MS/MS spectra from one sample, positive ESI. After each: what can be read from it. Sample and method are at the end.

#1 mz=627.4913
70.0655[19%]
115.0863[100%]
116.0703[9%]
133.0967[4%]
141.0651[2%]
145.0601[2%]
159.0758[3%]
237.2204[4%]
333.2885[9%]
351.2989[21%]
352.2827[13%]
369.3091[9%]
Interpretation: Likely formula C35H66N2O7 ([M+H]+, ion C35H67N2O7+). Likely class: Carboxylic acids and derivatives. Elutes at 1240 s.
Peak formulas, by exact mass: m/z 70.0655 C4H8N+ | m/z 115.0863 C5H11N2O+ | m/z 116.0703 C5H10NO2+ | m/z 237.2204 C16H29O+ | m/z 333.2885 C21H37N2O+ | m/z 351.2989 C21H39N2O2+ | m/z 352.2827 C21H38NO3+ | m/z 369.3091 C21H41N2O3+

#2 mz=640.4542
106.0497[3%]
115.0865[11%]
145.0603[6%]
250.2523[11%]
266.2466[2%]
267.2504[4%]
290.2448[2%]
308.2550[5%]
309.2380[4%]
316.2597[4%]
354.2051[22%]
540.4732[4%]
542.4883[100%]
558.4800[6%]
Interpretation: Tentative composition C34H67NNaO6S+. Elutes at 1247 s.
Structure candidates for C34H67NO6S [M+Na]+, most likely first: 38% Flavocristamide A, CC(C)CCCCCCCCCC=CC(O)C(CS(=O)(=O)O)NC(=O)CC(O)CCCCCCCCCCCC(C)C | 62% none of these
Peak formulas, by exact mass: m/z 250.2523 C17H32N+ | m/z 308.2550 C17H35NNaO2+ | m/z 542.4883 C34H65NNaO2+

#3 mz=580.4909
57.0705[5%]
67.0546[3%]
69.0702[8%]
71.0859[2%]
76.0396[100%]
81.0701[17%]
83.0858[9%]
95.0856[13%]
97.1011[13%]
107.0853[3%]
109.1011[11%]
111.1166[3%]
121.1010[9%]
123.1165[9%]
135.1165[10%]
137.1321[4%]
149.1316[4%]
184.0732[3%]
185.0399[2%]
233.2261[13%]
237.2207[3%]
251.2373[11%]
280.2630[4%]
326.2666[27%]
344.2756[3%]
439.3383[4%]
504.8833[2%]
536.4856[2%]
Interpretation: Tentatively 2-[9-[(Z)-hexadec-9-enoyl]oxyheptadecanoylamino]acetic acid, CCCCCCC=CCCCCCCCC(=O)OC(CCCCCCCC)CCCCCCCC(=O)NCC(=O)O or a related isomer (C35H65NO5, [M+H]+). Likely class: Carboxylic acids and derivatives. Elutes at 1250 s.
Structure candidates for C35H65NO5 [M+H]+, most likely first: 12% 2-[9-[(Z)-hexadec-9-enoyl]oxyheptadecanoylamino]acetic acid, CCCCCCC=CCCCCCCCC(=O)OC(CCCCCCCC)CCCCCCCC(=O)NCC(=O)O | 7% 2-[8-[(Z)-heptadec-9-enoyl]oxyhexadecanoylamino]acetic acid, CCCCCCCC=CCCCCCCCC(=O)OC(CCCCCCCC)CCCCCCC(=O)NCC(=O)O | 81% none of these
Peak formulas, by exact mass: m/z 57.0705 C4H9+ | m/z 69.0702 C5H9+ | m/z 76.0396 C2H6NO2+ | m/z 81.0701 C6H9+ | m/z 83.0858 C6H11+ | m/z 95.0856 C7H11+ | m/z 97.1011 C7H13+ | m/z 109.1011 C8H13+ | m/z 121.1010 C9H13+ | m/z 123.1165 C9H15+ | m/z 135.1165 C10H15+ | m/z 137.1321 C10H17+ | m/z 233.2261 C17H29+ | m/z 251.2373 C17H31O+

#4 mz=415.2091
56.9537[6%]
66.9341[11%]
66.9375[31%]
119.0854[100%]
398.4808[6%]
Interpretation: Tentative composition C24H31O6+. Elutes at 1254 s.
Structure candidates, most likely first: 30% Schizandrin, COc1cc2c(c(OC)c1OC)-c1c(cc(OC)c(OC)c1OC)CC(C)(O)C(C)C2 as [M+H-H2O]+ | 10% Dimethyldibenzylidene sorbitol, Cc1ccc(C2OC3COC(c4ccc(C)c(C)c4)OC3C(C(O)CO)O2)cc1C as [M+H]+ | 4% CCc1ccc(C2OC3COC(c4ccc(CC)cc4)OC3C(C(O)CO)O2)cc1 as [M+H]+ | 56% none of these
Peak formulas, by exact mass: m/z 119.0854 C9H11+

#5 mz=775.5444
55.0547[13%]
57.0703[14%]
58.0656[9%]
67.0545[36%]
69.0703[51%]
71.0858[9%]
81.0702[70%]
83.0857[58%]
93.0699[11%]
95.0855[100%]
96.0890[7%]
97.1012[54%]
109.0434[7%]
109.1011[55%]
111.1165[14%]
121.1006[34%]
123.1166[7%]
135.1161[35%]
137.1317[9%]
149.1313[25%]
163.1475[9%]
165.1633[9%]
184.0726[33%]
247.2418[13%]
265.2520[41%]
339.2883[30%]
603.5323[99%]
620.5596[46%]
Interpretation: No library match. No formula scored well. Small ions: 165.1633 C12H21+, 163.1475 C12H19+, 137.1317 C10H17+, 135.1161 C10H15+, 123.1166 C9H15+, 121.1006 C9H13+, 111.1165 C8H15+, 109.1011 C8H13+, 97.1012 C7H13+, 95.0855 C7H11+, 93.0699 C7H9+, 83.0857 C6H11+, 81.0702 C6H9+, 71.0858 C5H11+, 69.0703 C5H9+, 67.0545 C5H7+, 58.0656 C3H8N+, 57.0703 C4H9+, 55.0547 C4H7+. Elutes at 1258 s.

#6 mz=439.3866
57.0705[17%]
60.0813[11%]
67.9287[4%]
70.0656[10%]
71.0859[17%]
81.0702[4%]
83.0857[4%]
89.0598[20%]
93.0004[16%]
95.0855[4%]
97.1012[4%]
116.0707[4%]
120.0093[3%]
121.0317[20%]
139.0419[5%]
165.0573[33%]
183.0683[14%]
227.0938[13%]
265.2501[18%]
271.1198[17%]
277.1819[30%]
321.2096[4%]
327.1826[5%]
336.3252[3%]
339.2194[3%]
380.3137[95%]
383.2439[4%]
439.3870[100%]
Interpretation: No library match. No formula scored well. Losses from the precursor: C3H9N to 380.3137. Small ions: 89.0598 C4H9O2+, 71.0859 C5H11+, 70.0656 C4H8N+, 60.0813 C3H10N+. Commonly read as 89.0598 (polyethylene glycol unit), though other structures fit. Elutes at 1261 s.

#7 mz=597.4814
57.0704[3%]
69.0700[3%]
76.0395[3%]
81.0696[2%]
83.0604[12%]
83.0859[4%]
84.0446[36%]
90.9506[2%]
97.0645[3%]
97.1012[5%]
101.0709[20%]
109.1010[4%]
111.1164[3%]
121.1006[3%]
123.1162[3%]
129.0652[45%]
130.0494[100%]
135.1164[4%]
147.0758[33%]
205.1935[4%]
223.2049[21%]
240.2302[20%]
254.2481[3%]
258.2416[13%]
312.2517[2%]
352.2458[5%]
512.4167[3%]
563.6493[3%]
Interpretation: Likely formula C34H64N2O6 ([M+H]+, ion C34H65N2O6+). Elutes at 1262 s.
Structure candidates for C34H64N2O6 [M+H]+, most likely first: 8% CCCCCCCCCCCCCC(=O)OC(CCCCCCCCCCCC)CC(=O)NC(CCC(N)=O)C(=O)O (in silico) | 4% CC(C)CCCCCCCCCCC(=O)OC(CCCCCCCCCC(C)C)CC(=O)NC(CCC(N)=O)C(=O)O (in silico) | 88% none of these
Peak formulas, by exact mass: m/z 83.0604 C4H7N2+ | m/z 84.0446 C4H6NO+ | m/z 97.1012 C7H13+ | m/z 101.0709 C4H9N2O+ | m/z 129.0652 C5H9N2O2+ | m/z 130.0494 C5H8NO3+ | m/z 147.0758 C5H11N2O3+ | m/z 223.2049 C15H27O+ | m/z 258.2416 C15H32NO2+

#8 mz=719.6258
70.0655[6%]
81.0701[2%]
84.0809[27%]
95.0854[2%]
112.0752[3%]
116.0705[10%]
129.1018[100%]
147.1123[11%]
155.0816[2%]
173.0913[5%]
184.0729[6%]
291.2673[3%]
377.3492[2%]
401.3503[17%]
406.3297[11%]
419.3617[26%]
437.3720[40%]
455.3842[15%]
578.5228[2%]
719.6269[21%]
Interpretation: Tentatively CCCCCCCC=CCCCCCCCC(=O)OC(CCCC=CCCCCCCCC)CCCCCCCC(=O)NC(CCCN)C(=O)O or a related isomer (C44H82N2O5, [M+H]+). Likely class: Carboxylic acids and derivatives. Elutes at 1262 s.
Peak formulas, by exact mass: m/z 70.0655 C4H8N+ | m/z 84.0809 C5H10N+ | m/z 116.0705 C5H10NO2+ | m/z 129.1018 C6H13N2O+ | m/z 147.1123 C6H15N2O2+ | m/z 173.0913 C7H13N2O3+ | m/z 401.3503 C26H45N2O+ | m/z 406.3297 C25H44NO3+ | m/z 419.3617 C26H47N2O2+ | m/z 437.3720 C26H49N2O3+ | m/z 455.3842 C26H51N2O4+ | m/z 719.6269 precursor

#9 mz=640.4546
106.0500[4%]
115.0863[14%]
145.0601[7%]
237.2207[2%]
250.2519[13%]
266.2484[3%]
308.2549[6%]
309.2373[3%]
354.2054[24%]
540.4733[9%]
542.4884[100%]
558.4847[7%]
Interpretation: Tentative composition C34H67NNaO6S+. Elutes at 1268 s.
Structure candidates for C34H67NO6S [M+Na]+, most likely first: 38% Flavocristamide A, CC(C)CCCCCCCCCC=CC(O)C(CS(=O)(=O)O)NC(=O)CC(O)CCCCCCCCCCCC(C)C | 62% none of these
Peak formulas, by exact mass: m/z 250.2519 C17H32N+ | m/z 308.2549 C17H35NNaO2+ | m/z 354.2054 C17H33NNaO3S+ | m/z 542.4884 C34H65NNaO2+ | m/z 558.4847 C34H65NNaO3+

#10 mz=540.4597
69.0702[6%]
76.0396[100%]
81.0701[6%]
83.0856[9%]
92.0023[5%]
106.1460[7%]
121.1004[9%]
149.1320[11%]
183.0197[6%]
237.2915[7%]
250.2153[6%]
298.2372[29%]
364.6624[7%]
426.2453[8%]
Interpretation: Tentatively CC(C)CCCCCCCCCCCC(=O)OC(CCCCCCCCCC(C)C)CC(=O)NCC(=O)O or a related isomer (C32H61NO5, [M+H]+). Likely class: Carboxylic acids and derivatives. Elutes at 1269 s.
Structure candidates for C32H61NO5 [M+H]+, most likely first: 13% CC(C)CCCCCCCCCCCC(=O)OC(CCCCCCCCCC(C)C)CC(=O)NCC(=O)O | 8% 2-(8-pentadecanoyloxypentadecanoylamino)acetic acid, CCCCCCCCCCCCCCC(=O)OC(CCCCCCC)CCCCCCC(=O)NCC(=O)O | 5% 2-(8-tetradecanoyloxyhexadecanoylamino)acetic acid, CCCCCCCCCCCCCC(=O)OC(CCCCCCCC)CCCCCCC(=O)NCC(=O)O | 4% CC(C)CCCCCCCCCCC(=O)OC(CCCCCCCCCCC(C)C)CC(=O)NCC(=O)O | 70% none of these
Peak formulas, by exact mass: m/z 69.0702 C5H9+ | m/z 76.0396 C2H6NO2+ | m/z 81.0701 C6H9+ | m/z 83.0856 C6H11+ | m/z 121.1004 C9H13+ | m/z 149.1320 C11H17+ | m/z 250.2153 C16H28NO+ | m/z 298.2372 C17H32NO3+

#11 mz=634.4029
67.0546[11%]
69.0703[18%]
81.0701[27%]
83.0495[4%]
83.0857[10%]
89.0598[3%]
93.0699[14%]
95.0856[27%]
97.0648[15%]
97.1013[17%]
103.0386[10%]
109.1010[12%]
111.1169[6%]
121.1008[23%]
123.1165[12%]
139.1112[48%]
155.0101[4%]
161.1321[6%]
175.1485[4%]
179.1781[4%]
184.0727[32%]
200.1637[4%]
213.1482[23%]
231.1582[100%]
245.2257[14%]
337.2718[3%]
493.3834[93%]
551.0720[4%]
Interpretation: Tentative composition C32H61NO9P+. Likely class: Glycerophospholipids. This scan alone may not settle the call. Elutes at 1269 s.
Peak formulas, by exact mass: m/z 67.0546 C5H7+ | m/z 69.0703 C5H9+ | m/z 81.0701 C6H9+ | m/z 83.0857 C6H11+ | m/z 93.0699 C7H9+ | m/z 95.0856 C7H11+ | m/z 97.0648 C6H9O+ | m/z 97.1013 C7H13+ | m/z 103.0386 C4H7O3+ | m/z 109.1010 C8H13+ | m/z 111.1169 C8H15+ | m/z 121.1008 C9H13+ | m/z 123.1165 C9H15+ | m/z 139.1112 C9H15O+ | m/z 161.1321 C12H17+ | m/z 175.1485 C13H19+ | m/z 184.0727 C5H15NO4P+ | m/z 200.1637 C11H22NO2+ | m/z 213.1482 C12H21O3+ | m/z 231.1582 C12H23O4+ | m/z 245.2257 C18H29+

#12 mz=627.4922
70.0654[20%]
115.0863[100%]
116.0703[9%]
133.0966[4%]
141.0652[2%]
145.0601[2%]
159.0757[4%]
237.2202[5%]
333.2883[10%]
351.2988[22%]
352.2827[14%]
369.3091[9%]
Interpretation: Likely formula C35H66N2O7 ([M+H]+, ion C35H67N2O7+). Elutes at 1275 s.
Peak formulas, by exact mass: m/z 70.0654 C4H8N+ | m/z 115.0863 C5H11N2O+ | m/z 116.0703 C5H10NO2+ | m/z 133.0966 C5H13N2O2+ | m/z 159.0757 C6H11N2O3+ | m/z 237.2202 C16H29O+ | m/z 333.2883 C21H37N2O+ | m/z 351.2988 C21H39N2O2+ | m/z 352.2827 C21H38NO3+ | m/z 369.3091 C21H41N2O3+

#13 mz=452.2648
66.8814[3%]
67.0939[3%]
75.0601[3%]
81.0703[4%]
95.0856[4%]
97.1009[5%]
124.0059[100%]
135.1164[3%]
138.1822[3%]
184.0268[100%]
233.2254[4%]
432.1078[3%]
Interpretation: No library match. Candidate ion formulas, none certain: C21H42NO7S+ (78% of fragment height). If C21H42NO7S+: fragments: 233.2254 C17H29+, 184.0268 C4H10NO5S+, 124.0059 C2H6NO3S+, 97.1009 C7H13+. Elutes at 1278 s.

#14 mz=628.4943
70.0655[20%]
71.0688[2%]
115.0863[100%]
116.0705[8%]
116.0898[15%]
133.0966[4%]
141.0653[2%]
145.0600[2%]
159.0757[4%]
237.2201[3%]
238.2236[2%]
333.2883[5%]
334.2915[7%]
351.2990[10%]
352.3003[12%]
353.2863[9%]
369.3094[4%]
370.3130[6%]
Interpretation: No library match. No formula scored well. Small ions: 116.0705 C5H10NO2+, 115.0863 C5H11N2O+, 70.0655 C4H8N+. Commonly read as 70.0655 (proline immonium), though other structures fit. Elutes at 1280 s.

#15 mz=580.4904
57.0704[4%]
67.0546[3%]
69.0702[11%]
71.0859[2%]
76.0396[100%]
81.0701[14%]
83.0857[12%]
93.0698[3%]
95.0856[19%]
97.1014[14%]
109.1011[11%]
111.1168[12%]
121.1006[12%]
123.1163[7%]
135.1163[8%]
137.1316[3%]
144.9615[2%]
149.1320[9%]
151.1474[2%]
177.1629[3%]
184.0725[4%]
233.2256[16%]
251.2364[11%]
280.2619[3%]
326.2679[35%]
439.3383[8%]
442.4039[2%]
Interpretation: Tentatively 2-[9-[(Z)-hexadec-9-enoyl]oxyheptadecanoylamino]acetic acid, CCCCCCC=CCCCCCCCC(=O)OC(CCCCCCCC)CCCCCCCC(=O)NCC(=O)O or a related isomer (C35H65NO5, [M+H]+). Likely class: Carboxylic acids and derivatives. Elutes at 1282 s.
Structure candidates for C35H65NO5 [M+H]+, most likely first: 21% 2-[9-[(Z)-hexadec-9-enoyl]oxyheptadecanoylamino]acetic acid, CCCCCCC=CCCCCCCCC(=O)OC(CCCCCCCC)CCCCCCCC(=O)NCC(=O)O | 9% 2-[8-[(Z)-heptadec-9-enoyl]oxyhexadecanoylamino]acetic acid, CCCCCCCC=CCCCCCCCC(=O)OC(CCCCCCCC)CCCCCCC(=O)NCC(=O)O | 70% none of these
Peak formulas, by exact mass: m/z 69.0702 C5H9+ | m/z 76.0396 C2H6NO2+ | m/z 81.0701 C6H9+ | m/z 83.0857 C6H11+ | m/z 95.0856 C7H11+ | m/z 97.1014 C7H13+ | m/z 109.1011 C8H13+ | m/z 111.1168 C8H15+ | m/z 121.1006 C9H13+ | m/z 123.1163 C9H15+ | m/z 135.1163 C10H15+ | m/z 149.1320 C11H17+ | m/z 233.2256 C17H29+ | m/z 251.2364 C17H31O+ | m/z 326.2679 C19H36NO3+

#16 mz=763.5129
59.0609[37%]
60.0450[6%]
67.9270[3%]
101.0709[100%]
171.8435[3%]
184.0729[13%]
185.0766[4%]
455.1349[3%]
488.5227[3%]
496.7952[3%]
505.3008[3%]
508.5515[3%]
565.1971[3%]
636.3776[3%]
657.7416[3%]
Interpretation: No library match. No formula scored well. Small ions: 101.0709 C4H9N2O+, 60.0450 C2H6NO+, 59.0609 C2H7N2+. Elutes at 1282 s.

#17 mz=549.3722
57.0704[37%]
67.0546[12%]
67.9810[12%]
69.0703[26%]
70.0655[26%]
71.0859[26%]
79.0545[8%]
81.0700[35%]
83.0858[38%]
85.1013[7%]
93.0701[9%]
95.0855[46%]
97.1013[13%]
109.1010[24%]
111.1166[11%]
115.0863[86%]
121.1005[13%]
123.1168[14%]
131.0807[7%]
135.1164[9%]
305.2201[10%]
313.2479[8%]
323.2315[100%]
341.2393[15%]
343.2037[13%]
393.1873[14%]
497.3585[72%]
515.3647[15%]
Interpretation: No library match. No formula scored well. Small ions: 135.1164 C10H15+, 131.0807 C5H11N2O2+, 123.1168 C9H15+, 121.1005 C9H13+, 115.0863 C5H11N2O+, 111.1166 C8H15+, 109.1010 C8H13+, 97.1013 C7H13+, 95.0855 C7H11+, 93.0701 C7H9+, 85.1013 C6H13+, 83.0858 C6H11+, 81.0700 C6H9+, 79.0545 C6H7+, 71.0859 C5H11+, 70.0655 C4H8N+, 69.0703 C5H9+, 67.0546 C5H7+, 57.0704 C4H9+. Commonly read as 70.0655 (proline immonium), though other structures fit. Elutes at 1290 s.

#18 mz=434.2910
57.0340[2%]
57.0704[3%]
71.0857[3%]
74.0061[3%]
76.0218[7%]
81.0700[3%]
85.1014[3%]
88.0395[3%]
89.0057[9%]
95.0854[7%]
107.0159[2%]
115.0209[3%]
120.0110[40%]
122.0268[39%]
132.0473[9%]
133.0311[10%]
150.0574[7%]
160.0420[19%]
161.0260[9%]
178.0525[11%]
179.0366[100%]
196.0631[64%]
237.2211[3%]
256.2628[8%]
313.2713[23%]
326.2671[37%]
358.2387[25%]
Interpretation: Tentatively CCCCCCCCCCCCCCCC(=O)NC(CSCC(O)CO)C(=O)O or a related isomer (C22H43NO5S, [M+H]+). Elutes at 1293 s.
Structure candidates for C22H43NO5S [M+H]+, most likely first: 51% CCCCCCCCCCCCCCCC(=O)NC(CSCC(O)CO)C(=O)O | 9% CCCCCCCCCCCCCCCC(=O)NC(CSC(CO)CO)C(=O)O | 40% none of these
Peak formulas, by exact mass: m/z 76.0218 C2H6NS+ | m/z 89.0057 C3H5OS+ | m/z 95.0854 C7H11+ | m/z 120.0110 C3H6NO2S+ | m/z 122.0268 C3H8NO2S+ | m/z 132.0473 C5H10NOS+ | m/z 133.0311 C5H9O2S+ | m/z 150.0574 C5H12NO2S+ | m/z 160.0420 C6H10NO2S+ | m/z 161.0260 C6H9O3S+ | m/z 178.0525 C6H12NO3S+ | m/z 179.0366 C6H11O4S+ | m/z 196.0631 C6H14NO4S+ | m/z 256.2628 C16H34NO+ | m/z 326.2671 C19H36NO3+

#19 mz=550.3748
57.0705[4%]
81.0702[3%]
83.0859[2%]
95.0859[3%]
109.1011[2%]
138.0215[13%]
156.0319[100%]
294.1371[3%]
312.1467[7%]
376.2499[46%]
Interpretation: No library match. Candidate ion formulas, none certain: C28H56NO7S+ (90% of fragment height). Elutes at 1302 s.

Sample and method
Sample origin: Postechiella marina
Instrument: Q Exactive Plus
Preparation in this study: Bacterial metabolite extracts analysed on a Q Exactive Plus LC-MS/MS.
Material: bacterial metabolite extract
Setting: Wadden Sea isolate
Study: microbeMASST submission MPI Bremen
